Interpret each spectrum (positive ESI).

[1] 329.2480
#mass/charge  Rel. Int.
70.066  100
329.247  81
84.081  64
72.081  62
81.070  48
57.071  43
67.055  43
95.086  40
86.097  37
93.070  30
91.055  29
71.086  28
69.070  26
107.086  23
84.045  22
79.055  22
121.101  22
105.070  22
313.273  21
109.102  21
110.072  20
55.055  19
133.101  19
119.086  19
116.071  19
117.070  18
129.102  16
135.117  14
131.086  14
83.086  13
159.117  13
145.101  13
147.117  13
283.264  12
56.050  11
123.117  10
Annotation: By mass alone: 159.117 C12H15+, 147.117 C11H15+, 145.101 C11H13+, 135.117 C10H15+, 133.101 C10H13+, 131.086 C10H11+, 123.117 C9H15+, 121.101 C9H13+, 119.086 C9H11+, 117.070 C9H9+, 116.071 C5H10NO2+, 110.072 C5H8N3+, 109.102 C8H13+, 107.086 C8H11+, 105.070 C8H9+, 95.086 C7H11+, 93.070 C7H9+, 91.055 C7H7+, 86.097 C5H12N+, 84.081 C5H10N+, 84.045 C4H6NO+, 83.086 C6H11+, 81.070 C6H9+, 79.055 C6H7+, 72.081 C4H10N+, 71.086 C5H11+, 70.066 C4H8N+, 69.070 C5H9+, 67.055 C5H7+, 57.071 C4H9+, 56.050 C3H6N+, 55.055 C4H7+. Often a marker: 110.072 (histidine immonium), 91.055 (benzyl or tropylium), 86.097 (leucine or isoleucine immonium); isomers are possible. Formula: undetermined. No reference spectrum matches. Eluted at 63 s.

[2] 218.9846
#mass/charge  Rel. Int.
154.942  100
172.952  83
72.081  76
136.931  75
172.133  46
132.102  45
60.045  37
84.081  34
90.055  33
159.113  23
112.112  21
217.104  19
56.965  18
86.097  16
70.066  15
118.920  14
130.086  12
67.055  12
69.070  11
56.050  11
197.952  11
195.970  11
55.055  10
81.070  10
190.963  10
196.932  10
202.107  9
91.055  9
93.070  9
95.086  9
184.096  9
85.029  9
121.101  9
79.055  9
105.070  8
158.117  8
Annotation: Reads as inorganic or metal-containing ion. This scan alone may not settle the call. Eluted at 65 s.

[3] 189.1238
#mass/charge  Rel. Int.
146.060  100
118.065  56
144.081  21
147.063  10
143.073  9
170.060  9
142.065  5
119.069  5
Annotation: Likely formula C8H16N2O3 ([M+H]+, ion C8H17N2O3+). Some main peaks are unassigned, so the spectrum may be mixed. Eluted at 66 s.

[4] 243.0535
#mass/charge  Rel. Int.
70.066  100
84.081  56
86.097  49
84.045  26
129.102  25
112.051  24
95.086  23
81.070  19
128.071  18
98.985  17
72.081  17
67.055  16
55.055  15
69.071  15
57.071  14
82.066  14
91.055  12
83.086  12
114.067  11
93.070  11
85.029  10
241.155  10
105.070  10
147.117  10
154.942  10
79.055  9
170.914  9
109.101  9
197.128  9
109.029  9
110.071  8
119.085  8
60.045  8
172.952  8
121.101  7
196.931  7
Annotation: By mass alone: 128.071 C6H10NO2+, 114.067 C4H8N3O+, 112.051 C4H6N3O+, 110.071 C5H8N3+, 109.029 C6H5O2+, 105.070 C8H9+, 95.086 C7H11+, 93.070 C7H9+, 91.055 C7H7+, 85.029 C4H5O2+, 84.081 C5H10N+, 84.045 C4H6NO+, 83.086 C6H11+, 82.066 C5H8N+, 81.070 C6H9+, 79.055 C6H7+, 72.081 C4H10N+, 70.066 C4H8N+, 69.071 C5H9+, 67.055 C5H7+, 60.045 C2H6NO+, 57.071 C4H9+, 55.055 C4H7+. Often a marker: 84.081 (lysine or pipecolate immonium), 84.045 (glutamate or glutamine fragment), 70.066 (proline immonium); isomers are possible. Candidate ion formulas, none certain: C10H12ClN2O3+ (score 0.21, explains 86%). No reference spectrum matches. Eluted at 67 s.

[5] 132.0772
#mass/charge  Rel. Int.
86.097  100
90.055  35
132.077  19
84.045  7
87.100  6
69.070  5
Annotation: Ion formula C4H10N3O2+; adduct and structure open. Some main peaks are unassigned, so the spectrum may be mixed. Eluted at 67 s.

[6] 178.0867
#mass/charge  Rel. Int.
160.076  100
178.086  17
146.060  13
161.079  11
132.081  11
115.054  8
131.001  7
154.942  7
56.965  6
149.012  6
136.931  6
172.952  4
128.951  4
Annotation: [M+H]+ of C10H11NO2, probably 5-Hydroxytryptophol, OCCc1c[nH]c2ccc(O)cc12. Class: Indoles and derivatives. Eluted at 67 s.
Annotated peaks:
178.086 = C10H12NO2+ precursor
160.076 = C10H10NO+ loss of H2O
146.060 = C9H8NO+ loss of CH4O
132.081 = C9H10N+ loss of CH2O2
115.054 = C9H7+ loss of CH5NO2
Structure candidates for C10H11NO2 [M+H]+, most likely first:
5-Hydroxytryptophol, OCCc1c[nH]c2ccc(O)cc12 (0.82)
none of these (0.18)

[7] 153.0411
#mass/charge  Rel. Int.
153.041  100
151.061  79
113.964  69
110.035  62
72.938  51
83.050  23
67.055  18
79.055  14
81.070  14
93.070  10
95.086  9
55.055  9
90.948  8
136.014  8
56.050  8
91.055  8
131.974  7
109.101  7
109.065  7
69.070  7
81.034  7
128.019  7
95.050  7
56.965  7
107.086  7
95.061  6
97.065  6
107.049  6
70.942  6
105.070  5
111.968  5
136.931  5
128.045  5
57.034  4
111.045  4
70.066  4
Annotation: Likely formula C5H4N4O2 ([M+H]+, ion C5H5N4O2+). Some main peaks are unassigned, so the spectrum may be mixed. Eluted at 67 s.

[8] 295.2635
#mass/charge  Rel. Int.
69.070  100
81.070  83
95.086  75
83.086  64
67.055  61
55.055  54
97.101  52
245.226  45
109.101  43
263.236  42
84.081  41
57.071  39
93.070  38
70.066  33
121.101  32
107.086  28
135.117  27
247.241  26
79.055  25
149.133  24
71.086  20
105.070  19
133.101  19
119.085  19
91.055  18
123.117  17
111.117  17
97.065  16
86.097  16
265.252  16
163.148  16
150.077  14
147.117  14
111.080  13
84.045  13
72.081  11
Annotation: By mass alone: 163.148 C12H19+, 149.133 C11H17+, 135.117 C10H15+, 123.117 C9H15+, 121.101 C9H13+, 111.117 C8H15+, 111.080 C7H11O+, 109.101 C8H13+, 107.086 C8H11+, 97.101 C7H13+, 97.065 C6H9O+, 95.086 C7H11+, 93.070 C7H9+, 91.055 C7H7+, 86.097 C5H12N+, 84.081 C5H10N+, 84.045 C4H6NO+, 83.086 C6H11+, 81.070 C6H9+, 79.055 C6H7+, 72.081 C4H10N+, 71.086 C5H11+, 70.066 C4H8N+, 69.070 C5H9+, 67.055 C5H7+, 57.071 C4H9+, 55.055 C4H7+. Often a marker: 91.055 (benzyl or tropylium), 86.097 (leucine or isoleucine immonium), 84.081 (lysine or pipecolate immonium); isomers are possible. Formula: undetermined. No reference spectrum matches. Eluted at 68 s.

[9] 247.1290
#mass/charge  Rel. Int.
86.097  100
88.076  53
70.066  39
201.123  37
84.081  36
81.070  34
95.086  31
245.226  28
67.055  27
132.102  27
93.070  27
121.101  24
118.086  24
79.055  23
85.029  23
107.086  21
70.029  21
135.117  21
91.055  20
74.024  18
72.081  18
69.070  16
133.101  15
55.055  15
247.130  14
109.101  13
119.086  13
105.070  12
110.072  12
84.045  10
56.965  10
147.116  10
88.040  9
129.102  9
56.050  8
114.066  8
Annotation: Best ion formula, uncertain: C10H19N2O5+. Class: Carboxylic acids and derivatives. Eluted at 68 s.
Annotated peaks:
247.130 = C10H19N2O5+ precursor
201.123 = C9H17N2O3+ loss of CH2O2
132.102 = C6H14NO2+
129.102 = C6H13N2O+
121.101 = C9H13+
119.086 = C9H11+
118.086 = C5H12NO2+
109.101 = C8H13+
107.086 = C8H11+
105.070 = C8H9+
95.086 = C7H11+
93.070 = C7H9+
91.055 = C7H7+
88.076 = C4H10NO+
88.040 = C3H6NO2+
86.097 = C5H12N+
85.029 = C4H5O2+
84.081 = C5H10N+
84.045 = C4H6NO+
81.070 = C6H9+
79.055 = C6H7+
74.024 = C2H4NO2+
72.081 = C4H10N+
70.066 = C4H8N+
70.029 = C3H4NO+
69.070 = C5H9+
67.055 = C5H7+
56.050 = C3H6N+
55.055 = C4H7+

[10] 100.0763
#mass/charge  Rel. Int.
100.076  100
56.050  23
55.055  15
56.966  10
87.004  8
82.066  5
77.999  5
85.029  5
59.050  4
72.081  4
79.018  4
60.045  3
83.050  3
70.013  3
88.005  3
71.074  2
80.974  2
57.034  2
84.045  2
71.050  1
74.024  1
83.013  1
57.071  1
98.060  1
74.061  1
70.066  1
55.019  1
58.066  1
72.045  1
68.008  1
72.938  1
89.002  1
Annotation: Likely formula C5H9NO ([M+H]+, ion C5H10NO+). Eluted at 69 s.
Annotated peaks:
100.076 = C5H10NO+ precursor
84.045 = C4H6NO+ loss of CH4
83.050 = C5H7O+ loss of NH3
82.066 = C5H8N+ loss of H2O
74.061 = C3H8NO+ loss of C2H2
72.081 = C4H10N+ loss of CO
72.045 = C3H6NO+ loss of C2H4
71.050 = C4H7O+ loss of CH3N
70.066 = C4H8N+ loss of CH2O
60.045 = C2H6NO+ loss of C3H4
59.050 = C3H7O+ loss of C2H3N
58.066 = C3H8N+ loss of C2H2O
57.071 = C4H9+ loss of HNCO
57.034 = C3H5O+ loss of C2H5N
56.050 = C3H6N+ loss of C2H4O
55.055 = C4H7+ loss of CH3NO
55.019 = C3H3O+ loss of C2H7N

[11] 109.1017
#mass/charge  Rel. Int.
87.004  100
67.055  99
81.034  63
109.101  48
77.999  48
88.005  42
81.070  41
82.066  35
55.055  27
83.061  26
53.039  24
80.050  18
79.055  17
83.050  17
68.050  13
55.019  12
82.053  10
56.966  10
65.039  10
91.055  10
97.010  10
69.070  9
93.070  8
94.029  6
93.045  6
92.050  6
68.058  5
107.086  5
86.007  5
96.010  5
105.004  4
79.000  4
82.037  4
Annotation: Ion formula C8H13+; adduct and structure open. This scan alone may not settle the call. Some main peaks are unassigned, so the spectrum may be mixed. Eluted at 69 s.

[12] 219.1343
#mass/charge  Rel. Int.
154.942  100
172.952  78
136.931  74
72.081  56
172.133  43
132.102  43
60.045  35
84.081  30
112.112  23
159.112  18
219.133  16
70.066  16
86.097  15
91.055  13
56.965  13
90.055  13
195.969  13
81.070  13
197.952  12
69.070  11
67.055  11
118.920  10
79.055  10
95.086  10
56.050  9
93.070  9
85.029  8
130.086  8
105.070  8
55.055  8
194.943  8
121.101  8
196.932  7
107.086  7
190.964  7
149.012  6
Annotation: Likely formula C9H18N2O4 ([M+H]+, ion C9H19N2O4+). Eluted at 69 s.

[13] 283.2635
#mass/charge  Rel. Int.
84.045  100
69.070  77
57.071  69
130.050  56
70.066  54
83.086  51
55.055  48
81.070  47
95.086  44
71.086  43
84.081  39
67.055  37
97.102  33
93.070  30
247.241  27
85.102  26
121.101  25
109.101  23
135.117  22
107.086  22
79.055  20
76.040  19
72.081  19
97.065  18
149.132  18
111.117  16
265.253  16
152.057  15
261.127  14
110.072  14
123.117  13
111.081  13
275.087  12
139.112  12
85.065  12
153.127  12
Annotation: Mass differences fit H2O to 265.253. By mass alone: 123.117 C9H15+, 111.117 C8H15+, 111.081 C7H11O+, 109.101 C8H13+, 97.102 C7H13+, 97.065 C6H9O+, 95.086 C7H11+, 85.102 C6H13+, 85.065 C5H9O+, 83.086 C6H11+, 81.070 C6H9+, 79.055 C6H7+, 76.040 C2H6NO2+, 72.081 C4H10N+, 71.086 C5H11+, 70.066 C4H8N+, 69.070 C5H9+, 67.055 C5H7+, 57.071 C4H9+, 55.055 C4H7+. Often a marker: 70.066 (proline immonium); isomers are possible. Formula: undetermined. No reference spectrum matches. Eluted at 70 s.

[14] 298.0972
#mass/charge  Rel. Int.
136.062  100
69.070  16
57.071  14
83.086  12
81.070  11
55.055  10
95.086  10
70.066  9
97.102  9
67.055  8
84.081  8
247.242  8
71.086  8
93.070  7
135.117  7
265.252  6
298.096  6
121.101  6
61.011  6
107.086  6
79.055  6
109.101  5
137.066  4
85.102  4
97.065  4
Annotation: [M+H]+ of C11H15N5O3S, probably 5'-methylthioadenosine, CSCC1OC(n2cnc3c(N)ncnc32)C(O)C1O. Class: 5'-deoxyribonucleosides. Eluted at 70 s.
Annotated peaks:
298.096 = C11H16N5O3S+ precursor
136.062 = C5H6N5+ protonated adenine
109.101 = C8H13+
107.086 = C8H11+
97.102 = C7H13+
97.065 = C6H9O+
95.086 = C7H11+
93.070 = C7H9+
85.102 = C6H13+
84.081 = C5H10N+
83.086 = C6H11+
81.070 = C6H9+
79.055 = C6H7+
71.086 = C5H11+
70.066 = C4H8N+
69.070 = C5H9+
67.055 = C5H7+
61.011 = C2H5S+
57.071 = C4H9+
55.055 = C4H7+
Structure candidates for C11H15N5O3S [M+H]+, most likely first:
5'-methylthioadenosine, CSCC1OC(n2cnc3c(N)ncnc32)C(O)C1O (0.80)
none of these (0.20)

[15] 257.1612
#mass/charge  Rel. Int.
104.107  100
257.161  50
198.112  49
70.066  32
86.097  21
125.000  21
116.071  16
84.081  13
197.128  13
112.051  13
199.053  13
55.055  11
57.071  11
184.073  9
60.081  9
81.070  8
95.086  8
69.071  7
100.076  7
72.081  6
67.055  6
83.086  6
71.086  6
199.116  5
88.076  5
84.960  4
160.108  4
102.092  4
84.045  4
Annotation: Best ion formula, uncertain: C11H21N4O3+. The call may need more than this one scan. Eluted at 70 s.
Annotated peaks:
257.161 = C11H21N4O3+ precursor
198.112 = C10H16NO3+ loss of CH5N3
197.128 = C10H17N2O2+ loss of CH4N2O
184.073 = C7H10N3O3+ loss of C4H11N
160.108 = C6H14N3O2+ loss of C5H7NO
116.071 = C5H10NO2+
112.051 = C4H6N3O+
104.107 = C5H14NO+
102.092 = C5H12NO+
100.076 = C5H10NO+
95.086 = C7H11+
88.076 = C4H10NO+
86.097 = C5H12N+
84.081 = C5H10N+
84.045 = C4H6NO+
83.086 = C6H11+
81.070 = C6H9+
72.081 = C4H10N+
71.086 = C5H11+
70.066 = C4H8N+
69.071 = C5H9+
67.055 = C5H7+
60.081 = C3H10N+
57.071 = C4H9+
55.055 = C4H7+
Structure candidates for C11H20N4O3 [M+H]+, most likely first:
N=C(N)NCCCCC(=O)N1CCCC1C(=O)O (in silico) (0.15)
none of these (0.85)

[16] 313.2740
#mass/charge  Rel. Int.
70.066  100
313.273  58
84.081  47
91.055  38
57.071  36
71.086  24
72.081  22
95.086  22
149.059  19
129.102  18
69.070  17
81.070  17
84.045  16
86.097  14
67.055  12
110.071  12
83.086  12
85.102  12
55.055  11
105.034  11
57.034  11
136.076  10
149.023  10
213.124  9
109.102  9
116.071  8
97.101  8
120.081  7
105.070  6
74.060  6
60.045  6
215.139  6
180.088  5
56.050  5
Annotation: By mass alone: 110.071 C5H8N3+, 109.102 C8H13+, 105.070 C8H9+, 97.101 C7H13+, 95.086 C7H11+, 91.055 C7H7+, 86.097 C5H12N+, 85.102 C6H13+, 84.081 C5H10N+, 84.045 C4H6NO+, 83.086 C6H11+, 81.070 C6H9+, 74.060 C3H8NO+, 72.081 C4H10N+, 71.086 C5H11+, 70.066 C4H8N+, 69.070 C5H9+, 67.055 C5H7+, 60.045 C2H6NO+, 57.071 C4H9+, 57.034 C3H5O+, 56.050 C3H6N+, 55.055 C4H7+. Often a marker: 91.055 (benzyl or tropylium), 84.081 (lysine or pipecolate immonium), 84.045 (glutamate or glutamine fragment); isomers are possible. Formula: undetermined. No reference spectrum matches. Eluted at 70 s.

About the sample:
Organism: Mus musculus
MS platform: Q Exactive Plus
Time: 10 days of treatment
Intestine segment position: C
Material: large intestine tissue
Health: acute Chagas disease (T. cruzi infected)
Treatment: benznidazole
Study: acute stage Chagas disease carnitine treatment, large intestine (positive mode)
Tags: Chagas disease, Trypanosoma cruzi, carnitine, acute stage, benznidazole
